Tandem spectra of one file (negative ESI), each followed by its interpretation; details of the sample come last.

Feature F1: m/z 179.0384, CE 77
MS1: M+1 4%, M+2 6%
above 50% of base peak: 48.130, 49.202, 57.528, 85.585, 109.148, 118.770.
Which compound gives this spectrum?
Likely inorganic or metal-containing ion. This scan alone may not settle the call. Estimated probability 0.78. It comes off at 12.4 min.

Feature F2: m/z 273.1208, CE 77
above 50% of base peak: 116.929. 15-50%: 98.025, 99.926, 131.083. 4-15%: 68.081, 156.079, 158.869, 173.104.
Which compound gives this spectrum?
Tentative composition C10H17N4O5-. Much of the strong signal is not assigned to this ion. The spectrum may be mixed. It comes off at 12.4 min.

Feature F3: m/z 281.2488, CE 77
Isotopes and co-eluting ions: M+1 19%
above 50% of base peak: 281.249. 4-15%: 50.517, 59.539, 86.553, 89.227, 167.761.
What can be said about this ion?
The ion is C18H33O2-. This scan alone may not settle the call. It comes off at 12.4 min.

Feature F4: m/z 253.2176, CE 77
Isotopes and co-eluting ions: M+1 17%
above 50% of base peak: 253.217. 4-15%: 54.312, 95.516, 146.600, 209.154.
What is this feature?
The ion is C16H29O2-. This scan alone may not settle the call. It comes off at 12.4 min.

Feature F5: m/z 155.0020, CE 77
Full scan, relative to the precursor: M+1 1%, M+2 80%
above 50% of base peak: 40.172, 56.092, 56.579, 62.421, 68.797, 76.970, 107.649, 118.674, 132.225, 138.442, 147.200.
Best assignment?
Tentative composition C3H7O5S-. This scan alone may not settle the call. Much of the strong signal is not assigned to this ion. It comes off at 12.4 min.

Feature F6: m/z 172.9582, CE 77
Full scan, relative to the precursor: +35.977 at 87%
above 50% of base peak: 154.948 [C2H3O4S2- loss of H2O]. 15-50%: 76.970 [CHO2S- loss of CH4O3S]. 4-15%: 53.042, 111.152.
Best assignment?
Tentative composition C2H5O5S2-. This scan alone may not settle the call. Estimated probability 0.82. It comes off at 12.4 min.

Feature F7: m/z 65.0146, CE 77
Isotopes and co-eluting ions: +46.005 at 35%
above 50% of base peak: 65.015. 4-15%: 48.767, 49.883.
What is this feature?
Tentative composition C3HN2-. This scan alone may not settle the call. It comes off at 12.4 min.

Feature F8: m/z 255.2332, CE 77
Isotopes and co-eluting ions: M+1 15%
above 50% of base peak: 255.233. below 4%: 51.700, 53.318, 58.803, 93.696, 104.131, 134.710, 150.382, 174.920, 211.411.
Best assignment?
The ion is C16H31O2-. This scan alone may not settle the call. It comes off at 12.4 min.

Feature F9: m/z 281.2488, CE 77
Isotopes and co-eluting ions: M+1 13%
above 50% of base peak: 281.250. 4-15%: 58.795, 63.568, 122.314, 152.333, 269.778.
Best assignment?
The ion is C18H33O2-. This scan alone may not settle the call. It comes off at 12.4 min.

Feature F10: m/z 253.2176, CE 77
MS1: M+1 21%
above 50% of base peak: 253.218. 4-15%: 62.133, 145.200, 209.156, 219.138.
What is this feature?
The ion is C16H29O2-. This scan alone may not settle the call. It comes off at 12.4 min.

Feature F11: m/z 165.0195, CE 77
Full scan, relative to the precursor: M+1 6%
above 50% of base peak: 121.030 [C7H5O2- loss of CO2]. 15-50%: 42.690, 44.440, 45.815, 80.916.
What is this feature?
C8H5O4-; most likely C8H6O4 as [M-H]-. No structure assigned. This scan alone may not settle the call. Estimated probability 0.90. It comes off at 12.4 min.

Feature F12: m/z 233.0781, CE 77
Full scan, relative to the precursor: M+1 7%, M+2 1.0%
above 50% of base peak: 73.041 [C2H5N2O- loss of C6H8O5], 88.040 [C3H6NO2- loss of C5H7NO4], 115.004 [C4H3O4- loss of C4H10N2O2], 145.062 [C5H9N2O3- loss of C3H4O3]. 15-50%: 71.014 [C3H3O2- loss of C5H10N2O4], 74.025 [C2H4NO2- loss of C6H9NO4], 117.068 [C4H9N2O2- loss of C4H4O4], 118.051 [C4H8NO3- loss of C4H5NO3], 214.915, 233.079 [precursor]. 4-15%: 73.980, 96.970, 101.072 [C4H9N2O- loss of C4H4O5], 134.920, 140.114.
Best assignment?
Tentatively Thr-Asp, CC(O)C(N)C(=O)NC(CC(=O)O)C(=O)O or a related isomer (C8H14N2O6, [M-H]-). Likely class: Carboxylic acids and derivatives. Estimated probability 0.52. It comes off at 12.5 min.
Possible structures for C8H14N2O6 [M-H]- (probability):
  52% Thr-Asp, CC(O)C(N)C(=O)NC(CC(=O)O)C(=O)O
  48% something else

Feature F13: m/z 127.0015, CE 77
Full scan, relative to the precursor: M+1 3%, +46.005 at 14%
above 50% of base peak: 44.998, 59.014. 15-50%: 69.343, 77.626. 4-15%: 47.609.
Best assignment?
Reads as salt cluster ion (C3H4O4Na-). Estimated probability 0.97. It comes off at 12.5 min.

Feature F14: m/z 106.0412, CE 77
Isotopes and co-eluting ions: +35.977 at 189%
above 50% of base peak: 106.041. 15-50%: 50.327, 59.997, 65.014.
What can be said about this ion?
The ion is C5H4N3-. This scan alone may not settle the call. It comes off at 12.5 min.

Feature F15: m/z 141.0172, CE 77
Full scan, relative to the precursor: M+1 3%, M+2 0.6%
above 50% of base peak: 59.014 [C2H3O2- loss of C2H3NaO2].
What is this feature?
Tentative composition C4H6NaO4-. Another ion of the same compound would help confirm this. Estimated probability 0.79. It comes off at 12.5 min.

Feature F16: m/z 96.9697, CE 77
above 50% of base peak: 78.959 [CClO2- loss of H2O]. 15-50%: 96.970 [precursor].
Which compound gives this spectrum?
Tentative composition CH2ClO3-. This scan alone may not settle the call. Estimated probability 0.81. It comes off at 12.5 min.
Possible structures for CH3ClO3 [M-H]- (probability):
  27% chloromethanetriol, OC(O)(O)Cl
  73% something else

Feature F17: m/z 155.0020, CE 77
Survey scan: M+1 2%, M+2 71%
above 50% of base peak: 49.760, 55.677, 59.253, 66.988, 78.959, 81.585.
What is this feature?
Tentative composition C3H7O5S-. This scan alone may not settle the call. Much of the strong signal is not assigned to this ion. It comes off at 12.5 min.

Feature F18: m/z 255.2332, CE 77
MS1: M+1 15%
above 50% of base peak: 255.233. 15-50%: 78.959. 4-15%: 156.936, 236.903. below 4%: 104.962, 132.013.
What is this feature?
The ion is C16H31O2-. It comes off at 12.5 min.

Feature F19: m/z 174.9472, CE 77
above 50% of base peak: 78.959 [O3P- loss of CH4O3S]. 4-15%: 174.947 [precursor]. below 4%: 45.486, 55.617, 56.606, 67.091, 82.354, 82.850, 168.294.
Best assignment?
Tentative composition CH4O6PS-. This scan alone may not settle the call. Estimated probability 0.70. It comes off at 12.5 min.

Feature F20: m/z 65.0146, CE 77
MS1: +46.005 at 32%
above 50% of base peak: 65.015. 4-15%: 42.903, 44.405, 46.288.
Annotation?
Tentative composition C3HN2-. This scan alone may not settle the call. It comes off at 12.5 min.

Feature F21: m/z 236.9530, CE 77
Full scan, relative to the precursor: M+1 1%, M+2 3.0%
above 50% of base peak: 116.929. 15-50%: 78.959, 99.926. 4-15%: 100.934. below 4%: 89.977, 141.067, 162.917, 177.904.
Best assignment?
Likely inorganic or metal-containing ion. This scan alone may not settle the call. Estimated probability 0.78. It comes off at 12.5 min.

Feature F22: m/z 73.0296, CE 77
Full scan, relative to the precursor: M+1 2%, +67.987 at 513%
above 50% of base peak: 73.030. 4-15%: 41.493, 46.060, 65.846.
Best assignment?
The ion is C3H5O2-. This scan alone may not settle the call. It comes off at 12.5 min.

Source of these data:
Organism: Escherichia coli
Acquired on: Thermo Orbitrap Exploris 240
Dose: 4x MIC
Time: 2 h
Material: bacterial cell pellet
Strain: clinical isolate
Data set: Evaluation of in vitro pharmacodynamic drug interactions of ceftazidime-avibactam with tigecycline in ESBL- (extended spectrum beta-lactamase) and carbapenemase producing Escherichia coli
